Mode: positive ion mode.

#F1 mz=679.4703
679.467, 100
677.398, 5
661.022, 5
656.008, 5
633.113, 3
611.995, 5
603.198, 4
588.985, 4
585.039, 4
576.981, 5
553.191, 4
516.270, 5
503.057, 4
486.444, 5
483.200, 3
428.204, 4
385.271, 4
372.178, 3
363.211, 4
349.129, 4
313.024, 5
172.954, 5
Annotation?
Best ion formula, uncertain: C44H64NaO4+. This ion alone may not settle the call. Elutes at 319 s.

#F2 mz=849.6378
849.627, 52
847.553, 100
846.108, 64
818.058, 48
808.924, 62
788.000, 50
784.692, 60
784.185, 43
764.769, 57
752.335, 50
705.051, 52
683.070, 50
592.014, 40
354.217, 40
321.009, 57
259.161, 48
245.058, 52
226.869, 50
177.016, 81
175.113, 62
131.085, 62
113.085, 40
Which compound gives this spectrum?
Best ion formula, uncertain: C42H90NO15+. The selected precursor is its M+1 isotope peak. Elutes at 364 s.

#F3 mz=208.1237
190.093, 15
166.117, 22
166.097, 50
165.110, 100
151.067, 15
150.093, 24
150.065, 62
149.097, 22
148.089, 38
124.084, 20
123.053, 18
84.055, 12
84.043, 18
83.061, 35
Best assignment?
Unknown. Elutes at 518 s.

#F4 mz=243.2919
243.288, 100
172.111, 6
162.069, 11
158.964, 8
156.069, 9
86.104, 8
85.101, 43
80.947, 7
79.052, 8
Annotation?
Not annotated. Elutes at 566 s.

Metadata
Instrument: maXis
Study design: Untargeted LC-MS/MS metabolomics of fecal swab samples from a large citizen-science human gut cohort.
Run type: blank
Study: AmericanGut3K dataset
Repository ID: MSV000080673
